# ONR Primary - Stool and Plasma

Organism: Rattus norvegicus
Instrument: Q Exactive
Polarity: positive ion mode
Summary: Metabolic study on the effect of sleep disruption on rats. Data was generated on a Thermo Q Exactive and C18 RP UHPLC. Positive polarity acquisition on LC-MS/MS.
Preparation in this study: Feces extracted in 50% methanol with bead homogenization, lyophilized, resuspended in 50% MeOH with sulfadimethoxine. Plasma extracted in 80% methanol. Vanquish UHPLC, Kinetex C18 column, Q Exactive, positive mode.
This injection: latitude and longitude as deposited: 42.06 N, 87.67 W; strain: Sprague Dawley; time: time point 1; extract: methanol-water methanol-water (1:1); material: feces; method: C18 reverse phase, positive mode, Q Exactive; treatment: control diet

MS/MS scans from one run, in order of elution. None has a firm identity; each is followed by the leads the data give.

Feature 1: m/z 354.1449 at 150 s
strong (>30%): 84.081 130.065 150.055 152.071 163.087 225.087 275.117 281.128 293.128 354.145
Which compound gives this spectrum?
[M+H]+ of C19H19N3O4; best candidate, uncertain: Cc1ncc(CO)c(C2NC(C(=O)O)Cc3c2[nH]c2ccccc32)c1O. Confidence 0.52.
Peak formulas, by exact mass: 84.081 C5H10N+; 130.065 C9H8N+; 150.055 C8H8NO2+; 152.071 C8H10NO2+; 163.087 C9H11N2O+; 225.087 C10H13N2O4+; 275.117 C18H15N2O+; 281.128 C17H17N2O2+; 293.128 C18H17N2O2+; 354.145 C19H20N3O4+ precursor
Possible structures for C19H19N3O4 [M+H]+ (probability): Cc1ncc(CO)c(C2NC(C(=O)O)Cc3c2[nH]c2ccccc32)c1O 52%; none of these 48%

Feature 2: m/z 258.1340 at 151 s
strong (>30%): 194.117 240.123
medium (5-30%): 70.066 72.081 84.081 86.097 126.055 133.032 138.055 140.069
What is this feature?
Best ion formula, uncertain: C12H20NO5+. Another ion of the same compound would help confirm this. Confidence 0.69.
Peak formulas, by exact mass: 70.066 C4H8N+; 72.081 C4H10N+; 84.081 C5H10N+; 86.097 C5H12N+; 126.055 C6H8NO2+; 138.055 C7H8NO2+; 194.117 C11H16NO2+; 240.123 C12H18NO4+

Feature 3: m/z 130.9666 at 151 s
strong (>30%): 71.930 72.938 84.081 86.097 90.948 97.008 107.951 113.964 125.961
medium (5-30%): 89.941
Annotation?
Likely iron adduct ion: FeC2H5NO2+. Confidence 0.97.

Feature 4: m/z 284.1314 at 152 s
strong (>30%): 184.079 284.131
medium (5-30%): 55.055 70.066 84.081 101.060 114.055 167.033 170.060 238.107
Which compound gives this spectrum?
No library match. Formula: undetermined. Low-mass fragments fit 114.055 C5H8NO2+, 101.060 C5H9O2+, 84.081 C5H10N+, 70.066 C4H8N+. Often a marker: 84.081 (lysine or pipecolate immonium), 70.066 (proline immonium); isomers are possible.

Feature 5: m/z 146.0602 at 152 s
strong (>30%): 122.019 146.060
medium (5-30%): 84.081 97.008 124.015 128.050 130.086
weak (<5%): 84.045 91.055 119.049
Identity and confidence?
Ion formula C9H8NO+; adduct and structure open. A better scan would help confirm this.

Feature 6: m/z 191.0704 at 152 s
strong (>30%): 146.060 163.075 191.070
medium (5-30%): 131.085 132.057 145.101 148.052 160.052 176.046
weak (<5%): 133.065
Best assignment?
Likely 3,4-Dimethoxycinnamic acid, COc1ccc(C=CC(=O)O)cc1OC (C11H12O4, [M+H-H2O]+). Likely class: Cinnamic acids and derivatives. Confidence 0.86.
Peak formulas, by exact mass: 132.057 C9H8O+•; 133.065 C9H9O+; 148.052 C9H8O2+•; 160.052 C10H8O2+•; 163.075 C10H11O2+; 176.046 C10H8O3+•; 191.070 C11H11O3+ precursor
Possible structures for C11H12O4 [M+H-H2O]+ (probability): 3,4-Dimethoxycinnamic acid, COc1ccc(C=CC(=O)O)cc1OC 86%; none of these 14%

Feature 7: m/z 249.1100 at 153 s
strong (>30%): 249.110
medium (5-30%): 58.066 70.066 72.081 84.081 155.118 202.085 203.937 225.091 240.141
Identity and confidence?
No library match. Formula: undetermined. Low-mass fragments fit 84.081 C5H10N+, 72.081 C4H10N+, 70.066 C4H8N+, 58.066 C3H8N+. Often a marker: 84.081 (lysine or pipecolate immonium), 70.066 (proline immonium); isomers are possible.

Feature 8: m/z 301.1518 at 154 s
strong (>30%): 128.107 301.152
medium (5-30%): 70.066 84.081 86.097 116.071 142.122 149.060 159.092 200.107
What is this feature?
C15H22N2NaO3+; most likely C15H22N2O3 as [M+Na]+. No structure assigned. A better scan would help confirm this. Confidence 0.77.
Peak formulas, by exact mass: 70.066 C4H8N+; 84.081 C5H10N+; 86.097 C5H12N+; 116.071 C5H10NO2+; 128.107 C7H14NO+; 142.122 C8H16NO+; 149.060 C9H9O2+; 159.092 C10H11N2+; 200.107 C13H14NO+; 301.152 C15H22N2NaO3+ precursor
Possible structures for C15H22N2O3 [M+Na]+ (probability): tolycaine, CCN(CC)CC(=O)Nc1c(C)cccc1C(=O)OC 33%; none of these 67%

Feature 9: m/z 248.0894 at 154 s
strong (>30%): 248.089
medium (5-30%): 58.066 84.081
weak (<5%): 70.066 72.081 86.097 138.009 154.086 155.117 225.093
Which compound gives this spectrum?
C11H15NNaO4+; most likely C11H15NO4 as [M+Na]+. No structure assigned. A better scan would help confirm this. Confidence 0.77.
Peak formulas, by exact mass: 58.066 C3H8N+; 70.066 C4H8N+; 72.081 C4H10N+; 84.081 C5H10N+; 86.097 C5H12N+; 154.086 C8H12NO2+; 248.089 C11H15NNaO4+ precursor
Possible structures for C11H15NO4 [M+Na]+ (probability): Etilevodopa, CCOC(=O)C(N)Cc1ccc(O)c(O)c1 24%; COC(=O)C1=C(C)NC(C)=C(C(=O)OC)C1 3%; none of these 73%

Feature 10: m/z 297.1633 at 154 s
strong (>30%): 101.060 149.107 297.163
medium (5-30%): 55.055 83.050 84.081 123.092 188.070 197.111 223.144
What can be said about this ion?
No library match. Formula: undetermined. Low-mass fragments fit 149.107 C9H13N2+, 123.092 C7H11N2+, 101.060 C5H9O2+, 84.081 C5H10N+, 83.050 C5H7O+. Often a marker: 84.081 (lysine or pipecolate immonium); isomers are possible.

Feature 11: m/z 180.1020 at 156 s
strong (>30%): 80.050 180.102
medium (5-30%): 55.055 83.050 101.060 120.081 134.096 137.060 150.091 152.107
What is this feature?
[M]+ of C10H14NO2; a weak lead is carboxybutylpyridinium, O=C(O)CCCC[n+]1ccccc1 or something close to it. Confidence 0.52.
Peak formulas, by exact mass: 55.055 C4H7+; 80.050 C5H6N+; 83.050 C5H7O+; 101.060 C5H9O2+; 120.081 C8H10N+; 134.096 C9H12N+; 137.060 C8H9O2+; 150.091 C9H12NO+; 152.107 C9H14NO+; 180.102 C10H14NO2+ precursor
Possible structures for C10H14NO2 [M]+ (probability): carboxybutylpyridinium, O=C(O)CCCC[n+]1ccccc1 39%; none of these 61%

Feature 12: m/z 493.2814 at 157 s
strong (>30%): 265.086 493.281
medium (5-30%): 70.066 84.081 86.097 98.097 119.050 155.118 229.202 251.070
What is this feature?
[M+H]+ of C28H36N4O4; a weak lead is O=C1C2c3cc(ccc3OC2c2ccc(O)cc2)C2CC(O)=NCCCN1CCCCNCCCN2 or something close to it. Confidence 0.51.
Peak formulas, by exact mass: 70.066 C4H8N+; 84.081 C5H10N+; 86.097 C5H12N+; 98.097 C6H12N+; 119.050 C8H7O+; 155.118 C8H15N2O+; 229.202 C11H25N4O+; 251.070 C16H11O3+; 265.086 C17H13O3+; 493.281 C28H37N4O4+ precursor
Possible structures for C28H36N4O4 [M+H]+ (probability): O=C1C2c3cc(ccc3OC2c2ccc(O)cc2)C2CC(O)=NCCCN1CCCCNCCCN2 37%; O=C1CC2NCCCNCCCCN(CCCN1)C(=O)C=Cc1ccc(O)c(c1)Oc1ccc2cc1 6%; O=C1CC2NCCCCNCCCN(CCCN1)C(=O)C1c3cc2ccc3OC1c1ccc(O)cc1 4%; O=C1CC2NCCCNCCCCN(CCCN1)C(=O)C1c3c(cccc32)OC1c1ccc(O)cc1 4%; none of these 49%

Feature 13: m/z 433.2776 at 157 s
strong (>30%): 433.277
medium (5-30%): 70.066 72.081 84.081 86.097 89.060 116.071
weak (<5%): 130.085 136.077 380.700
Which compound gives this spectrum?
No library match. Formula: undetermined. Low-mass fragments fit 116.071 C5H10NO2+, 89.060 C4H9O2+, 86.097 C5H12N+, 84.081 C5H10N+, 72.081 C4H10N+, 70.066 C4H8N+. Often a marker: 89.060 (polyethylene glycol unit), 86.097 (leucine or isoleucine immonium), 84.081 (lysine or pipecolate immonium); isomers are possible.

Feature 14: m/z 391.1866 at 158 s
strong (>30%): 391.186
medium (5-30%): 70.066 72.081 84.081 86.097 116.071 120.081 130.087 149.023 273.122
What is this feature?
Best ion formula, uncertain: C20H27N2O6+. Another ion of the same compound would help confirm this. Confidence 0.58.
Peak formulas, by exact mass: 70.066 C4H8N+; 72.081 C4H10N+; 84.081 C5H10N+; 86.097 C5H12N+; 116.071 C5H10NO2+; 120.081 C8H10N+; 130.087 C6H12NO2+; 149.023 C8H5O3+; 391.186 C20H27N2O6+ precursor

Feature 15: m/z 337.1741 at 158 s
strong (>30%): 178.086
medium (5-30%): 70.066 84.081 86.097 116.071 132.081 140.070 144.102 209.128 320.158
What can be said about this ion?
C17H25N2O5+; most likely C17H24N2O5 as [M+H]+. No structure assigned. A better scan would help confirm this. Confidence 0.70.
Peak formulas, by exact mass: 70.066 C4H8N+; 84.081 C5H10N+; 86.097 C5H12N+; 116.071 C5H10NO2+; 132.081 C9H10N+; 144.102 C7H14NO2+; 178.086 C10H12NO2+; 209.128 C11H17N2O2+
Possible structures for C17H24N2O5 [M+H]+ (probability): CC(C)CC(NC(=O)C(Cc1ccccc1)NCC(=O)O)C(=O)O 31%; CC(C)CC(NC(=O)CNC(Cc1ccccc1)C(=O)O)C(=O)O (in silico) 3%; none of these 66%

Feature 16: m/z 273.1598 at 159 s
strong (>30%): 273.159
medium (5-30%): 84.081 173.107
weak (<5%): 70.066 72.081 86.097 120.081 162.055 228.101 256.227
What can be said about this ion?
Best ion formula, uncertain: C16H21N2O2+. A better scan would help confirm this. Confidence 0.72.
Peak formulas, by exact mass: 70.066 C4H8N+; 72.081 C4H10N+; 84.081 C5H10N+; 86.097 C5H12N+; 120.081 C8H10N+; 162.055 C9H8NO2+; 173.107 C11H13N2+; 273.159 C16H21N2O2+ precursor

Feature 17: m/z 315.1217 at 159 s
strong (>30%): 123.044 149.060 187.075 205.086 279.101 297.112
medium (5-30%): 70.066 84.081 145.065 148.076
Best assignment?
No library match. Candidate ion formulas, none certain: C13H20ClN4O3+, score 0.16. Losses from the precursor: H2O to 297.112, 2 H2O to 279.101. Low-mass fragments fit 123.044 C7H7O2+, 84.081 C5H10N+, 70.066 C4H8N+. Often a marker: 84.081 (lysine or pipecolate immonium), 70.066 (proline immonium); isomers are possible.

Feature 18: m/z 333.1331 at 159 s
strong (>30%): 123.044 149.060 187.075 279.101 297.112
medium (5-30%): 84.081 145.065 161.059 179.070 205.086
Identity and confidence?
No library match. Formula: undetermined. Losses from the precursor: 2 H2O to 297.112, 3 H2O to 279.101, C6H10O4 to 187.075. Low-mass fragments fit 123.044 C7H7O2+, 84.081 C5H10N+.

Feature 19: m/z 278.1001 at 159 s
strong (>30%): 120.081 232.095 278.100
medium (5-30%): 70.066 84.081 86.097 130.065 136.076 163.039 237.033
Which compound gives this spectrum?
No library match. Candidate ion formulas, none certain: C12H17NNaO5+, score 0.10. Losses from the precursor: CH2O2 to 232.095. Low-mass fragments fit 136.076 C8H10NO+, 120.081 C8H10N+, 86.097 C5H12N+, 84.081 C5H10N+, 70.066 C4H8N+. Often a marker: 120.081 (phenylalanine immonium), 84.081 (lysine or pipecolate immonium); isomers are possible.

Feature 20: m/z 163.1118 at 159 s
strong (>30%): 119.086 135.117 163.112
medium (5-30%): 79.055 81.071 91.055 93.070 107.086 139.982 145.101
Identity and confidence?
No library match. Candidate ion formulas, none certain: C11H15O+, score 0.96. If C11H15O+: fragment formulas: 145.101 C11H13+, 135.117 C10H15+, 119.086 C9H11+, 107.086 C8H11+, 93.070 C7H9+, 91.055 C7H7+, 81.071 C6H9+, 79.055 C6H7+. Losses from the precursor: H2O to 145.101, CO to 135.117.

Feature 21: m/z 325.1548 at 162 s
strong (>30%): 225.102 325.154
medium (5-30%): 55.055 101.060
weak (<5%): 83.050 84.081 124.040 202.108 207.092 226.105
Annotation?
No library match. Candidate ion formulas, none certain: C19H21N2O3+, score 0.50. The first would be C19H20N2O3 as [M+H]+. If C19H21N2O3+: fragment formulas: 225.102 C14H13N2O+, 207.092 C14H11N2+, 101.060 C5H9O2+, 83.050 C5H7O+, 55.055 C4H7+.

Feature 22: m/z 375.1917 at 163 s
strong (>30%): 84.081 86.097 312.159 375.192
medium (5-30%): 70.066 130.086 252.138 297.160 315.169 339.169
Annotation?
C20H27N2O5+; most likely C20H26N2O5 as [M+H]+. No structure assigned. Confidence 0.87.
Peak formulas, by exact mass: 70.066 C4H8N+; 84.081 C5H10N+; 86.097 C5H12N+; 130.086 C6H12NO2+; 252.138 C17H18NO+; 297.160 C18H21N2O2+; 312.159 C19H22NO3+; 375.192 C20H27N2O5+ precursor

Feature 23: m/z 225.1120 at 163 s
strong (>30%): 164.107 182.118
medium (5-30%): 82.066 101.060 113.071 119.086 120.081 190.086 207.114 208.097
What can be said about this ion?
Ion formula C12H17O4+; adduct and structure open. Another ion of the same compound would help confirm this. Much of the strong signal is not assigned to this ion.

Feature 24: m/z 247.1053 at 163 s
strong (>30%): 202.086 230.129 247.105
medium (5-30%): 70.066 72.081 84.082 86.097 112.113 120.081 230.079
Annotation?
Ion formula C11H16N2NaO3+; adduct and structure open. Another ion of the same compound would help confirm this.

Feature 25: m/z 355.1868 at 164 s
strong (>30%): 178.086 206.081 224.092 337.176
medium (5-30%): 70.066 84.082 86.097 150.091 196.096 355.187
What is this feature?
Best ion formula, uncertain: C17H27N2O6+. Confidence 0.54.
Peak formulas, by exact mass: 70.066 C4H8N+; 84.082 C5H10N+; 86.097 C5H12N+; 150.091 C9H12NO+; 178.086 C10H12NO2+; 196.096 C10H14NO3+; 206.081 C11H12NO3+; 224.092 C11H14NO4+; 337.176 C17H25N2O5+; 355.187 C17H27N2O6+ precursor

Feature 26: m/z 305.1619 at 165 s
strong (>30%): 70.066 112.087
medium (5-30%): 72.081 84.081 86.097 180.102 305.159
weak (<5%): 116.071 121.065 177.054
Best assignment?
Best ion formula, uncertain: C15H21N4O3+. Confidence 0.54.
Peak formulas, by exact mass: 70.066 C4H8N+; 72.081 C4H10N+; 84.081 C5H10N+; 86.097 C5H12N+; 112.087 C5H10N3+; 116.071 C5H10NO2+; 180.102 C10H14NO2+; 305.159 C15H21N4O3+ precursor
Possible structures for C15H20N4O3 [M+H]+ (probability): COc1cc(C=CC(=O)NC2CCCN2C(=N)N)ccc1O (in silico) 13%; none of these 87%

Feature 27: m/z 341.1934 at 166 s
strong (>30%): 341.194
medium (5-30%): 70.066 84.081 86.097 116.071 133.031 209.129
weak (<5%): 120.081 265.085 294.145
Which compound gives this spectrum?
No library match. Formula: undetermined. Low-mass fragments fit 120.081 C8H10N+, 116.071 C5H10NO2+, 86.097 C5H12N+, 84.081 C5H10N+, 70.066 C4H8N+. Often a marker: 120.081 (phenylalanine immonium), 86.097 (leucine or isoleucine immonium), 84.081 (lysine or pipecolate immonium); isomers are possible.

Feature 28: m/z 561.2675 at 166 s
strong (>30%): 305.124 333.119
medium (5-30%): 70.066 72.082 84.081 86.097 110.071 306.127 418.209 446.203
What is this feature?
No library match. Formula: undetermined. Low-mass fragments fit 110.071 C5H8N3+, 86.097 C5H12N+, 84.081 C5H10N+, 72.082 C4H10N+.

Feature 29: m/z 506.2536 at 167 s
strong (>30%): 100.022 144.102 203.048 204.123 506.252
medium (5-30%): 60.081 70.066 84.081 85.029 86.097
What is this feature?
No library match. Formula: undetermined. Low-mass fragments fit 144.102 C7H14NO2+, 86.097 C5H12N+, 84.081 C5H10N+, 70.066 C4H8N+, 60.081 C3H10N+. Often a marker: 70.066 (proline immonium); isomers are possible.

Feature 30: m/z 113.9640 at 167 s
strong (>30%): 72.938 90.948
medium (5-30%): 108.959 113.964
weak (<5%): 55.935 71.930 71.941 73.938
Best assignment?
Likely iron adduct ion: FeC2H4NO+. Confidence 0.97.

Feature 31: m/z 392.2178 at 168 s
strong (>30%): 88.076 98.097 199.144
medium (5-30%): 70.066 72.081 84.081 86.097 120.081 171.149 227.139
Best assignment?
Best ion formula, uncertain: C20H30N3O5+. Confidence 0.62.
Peak formulas, by exact mass: 70.066 C4H8N+; 72.081 C4H10N+; 84.081 C5H10N+; 86.097 C5H12N+; 88.076 C4H10NO+; 98.097 C6H12N+; 120.081 C8H10N+; 171.149 C9H19N2O+; 199.144 C10H19N2O2+; 227.139 C11H19N2O3+

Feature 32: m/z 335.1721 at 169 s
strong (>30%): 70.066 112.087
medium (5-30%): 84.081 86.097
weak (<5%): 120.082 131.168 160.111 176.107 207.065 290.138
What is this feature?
Best ion formula, uncertain: C16H23N4O4+. Confidence 0.66.
Peak formulas, by exact mass: 70.066 C4H8N+; 84.081 C5H10N+; 86.097 C5H12N+; 112.087 C5H10N3+

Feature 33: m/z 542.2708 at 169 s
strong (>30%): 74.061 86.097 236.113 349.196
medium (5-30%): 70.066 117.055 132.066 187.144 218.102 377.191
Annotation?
C25H40N3O10+; most likely C25H39N3O10 as [M+H]+. No structure assigned. Likely class: Carboxylic acids and derivatives. Confidence 0.89.
Peak formulas, by exact mass: 70.066 C4H8N+; 74.061 C3H8NO+; 86.097 C5H12N+; 117.055 C5H9O3+; 132.066 C5H10NO3+; 187.144 C9H19N2O2+; 218.102 C9H16NO5+; 236.113 C9H18NO6+; 349.196 C15H29N2O7+; 377.191 C16H29N2O8+
Possible structures for C25H39N3O10 [M+H]+ (probability): CC(C)CC(NC(=O)C(NCC(=O)C(O)C(O)C(O)CO)C(C)O)C(=O)NC(Cc1ccccc1)C(=O)O (in silico) 7%; CCC(C)C(NC(=O)C(NCC(=O)C(O)C(O)C(O)CO)C(C)O)C(=O)NC(Cc1ccccc1)C(=O)O (in silico) 5%; none of these 88%

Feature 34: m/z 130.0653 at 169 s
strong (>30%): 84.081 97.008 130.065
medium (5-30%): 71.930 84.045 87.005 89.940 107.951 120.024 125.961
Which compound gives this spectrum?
Best ion formula, uncertain: C9H8N+. A better scan would help confirm this. Much of the strong signal is not assigned to this ion.
